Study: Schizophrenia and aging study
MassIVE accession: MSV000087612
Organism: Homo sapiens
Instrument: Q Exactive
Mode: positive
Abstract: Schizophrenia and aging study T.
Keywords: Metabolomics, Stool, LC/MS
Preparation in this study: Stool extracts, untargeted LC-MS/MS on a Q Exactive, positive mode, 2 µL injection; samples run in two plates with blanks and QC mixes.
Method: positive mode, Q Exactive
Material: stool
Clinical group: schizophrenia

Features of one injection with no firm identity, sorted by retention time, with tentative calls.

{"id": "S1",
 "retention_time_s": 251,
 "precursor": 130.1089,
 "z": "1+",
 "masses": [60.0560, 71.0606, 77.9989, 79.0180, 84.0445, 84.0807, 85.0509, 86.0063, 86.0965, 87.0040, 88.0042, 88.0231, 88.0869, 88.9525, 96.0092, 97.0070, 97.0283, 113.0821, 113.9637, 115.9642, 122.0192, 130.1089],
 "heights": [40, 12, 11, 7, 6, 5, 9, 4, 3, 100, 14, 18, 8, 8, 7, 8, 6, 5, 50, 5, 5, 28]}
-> Likely formula C4H11N5 ([M+H]+, ion C4H12N5+). Some main peaks are unassigned, so the spectrum may be mixed.

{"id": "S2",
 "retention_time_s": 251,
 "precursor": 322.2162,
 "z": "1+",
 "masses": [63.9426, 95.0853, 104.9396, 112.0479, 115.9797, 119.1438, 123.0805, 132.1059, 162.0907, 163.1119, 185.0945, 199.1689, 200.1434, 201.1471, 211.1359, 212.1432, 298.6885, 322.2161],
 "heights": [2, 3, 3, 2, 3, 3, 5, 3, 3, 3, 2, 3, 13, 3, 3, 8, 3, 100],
 "annotation": ["", "C7H11+", "", "", "", "", "C8H11O+ loss of C14H17N", "", "C10H12NO+ loss of C12H16", "C11H15O+ loss of C11H13N", "", "", "C14H18N+ loss of C8H10O", "", "C15H17N+•", "C15H18N+ loss of C7H10O", "", "C22H28NO+ precursor"]}
-> Ion formula probably C22H28NO+.
Possible structures for C22H27NO [M+H]+ (probability): CN1C(C=Cc2ccccc2)CCCC1CC(O)c1ccccc1, p=34%; something else, p=66%

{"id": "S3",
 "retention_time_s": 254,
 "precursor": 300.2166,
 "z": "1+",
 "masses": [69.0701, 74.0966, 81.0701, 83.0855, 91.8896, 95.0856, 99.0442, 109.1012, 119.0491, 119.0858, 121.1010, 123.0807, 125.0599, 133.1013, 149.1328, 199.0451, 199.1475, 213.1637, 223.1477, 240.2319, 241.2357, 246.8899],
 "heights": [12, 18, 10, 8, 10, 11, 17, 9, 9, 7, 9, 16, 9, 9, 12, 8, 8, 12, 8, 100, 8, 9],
 "annotation": ["C5H9+", "", "C6H9+", "C6H11+", "", "C7H11+", "C5H7O2+", "C8H13+ loss of C8H17NO4", "C8H7O+ loss of C8H23NO3", "C9H11+ loss of C7H19NO4", "C9H13+ loss of C7H17NO4", "C8H11O+ loss of C8H19NO3", "C7H9O2+ loss of C9H21NO2", "C10H13+ loss of C6H17NO4", "C11H17+ loss of C5H13NO4", "", "C15H19+ loss of CH11NO4", "", "", "", "", ""]}
-> Ion formula probably C16H30NO4+.

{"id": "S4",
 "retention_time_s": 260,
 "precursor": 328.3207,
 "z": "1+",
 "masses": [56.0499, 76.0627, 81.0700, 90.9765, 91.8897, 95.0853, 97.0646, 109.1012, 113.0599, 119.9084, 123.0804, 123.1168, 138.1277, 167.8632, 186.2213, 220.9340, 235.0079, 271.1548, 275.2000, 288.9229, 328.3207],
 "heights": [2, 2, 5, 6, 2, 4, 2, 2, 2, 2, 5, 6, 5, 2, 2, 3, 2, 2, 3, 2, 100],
 "annotation": ["C3H6N+", "", "C6H9+", "", "", "C7H11+", "C6H9O+", "C8H13+", "C6H9O2+", "", "C8H11O+", "C9H15+", "C9H16N+ loss of C11H26O2", "", "C12H28N+ loss of C8H14O2", "", "", "", "", "", "C20H42NO2+ precursor"]}
-> Ion formula probably C20H42NO2+.

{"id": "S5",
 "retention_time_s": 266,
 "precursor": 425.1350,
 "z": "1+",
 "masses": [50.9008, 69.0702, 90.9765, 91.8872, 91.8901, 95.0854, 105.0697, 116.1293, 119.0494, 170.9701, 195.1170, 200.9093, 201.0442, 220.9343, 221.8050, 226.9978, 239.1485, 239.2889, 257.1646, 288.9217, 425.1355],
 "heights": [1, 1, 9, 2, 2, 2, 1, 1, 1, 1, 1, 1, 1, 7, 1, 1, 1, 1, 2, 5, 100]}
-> Small ions: 105.0697 C8H9+, 95.0854 C7H11+, 69.0702 C5H9+. No confident formula. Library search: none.

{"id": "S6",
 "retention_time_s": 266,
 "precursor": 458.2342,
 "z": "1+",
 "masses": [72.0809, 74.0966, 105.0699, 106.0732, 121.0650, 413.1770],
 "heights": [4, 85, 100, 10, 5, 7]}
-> Small ions: 105.0699 C8H9+, 74.0966 C4H12N+. No confident formula. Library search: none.

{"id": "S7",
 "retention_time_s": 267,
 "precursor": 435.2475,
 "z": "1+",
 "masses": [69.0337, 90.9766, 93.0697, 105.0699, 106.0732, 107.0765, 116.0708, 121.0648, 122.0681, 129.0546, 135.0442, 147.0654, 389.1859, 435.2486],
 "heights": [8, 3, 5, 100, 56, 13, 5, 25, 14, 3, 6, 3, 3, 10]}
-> Small ions: 121.0648 C8H9O+, 105.0699 C8H9+, 69.0337 C4H5O+. No confident formula. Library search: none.

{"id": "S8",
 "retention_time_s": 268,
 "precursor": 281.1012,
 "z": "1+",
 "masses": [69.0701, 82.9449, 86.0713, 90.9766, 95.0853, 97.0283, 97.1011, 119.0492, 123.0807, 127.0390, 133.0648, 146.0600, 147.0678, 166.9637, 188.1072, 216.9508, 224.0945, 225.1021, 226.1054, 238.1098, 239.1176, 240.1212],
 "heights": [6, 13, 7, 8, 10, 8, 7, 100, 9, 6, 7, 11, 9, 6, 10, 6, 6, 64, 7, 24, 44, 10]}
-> Ion formula probably C14H17O6+.
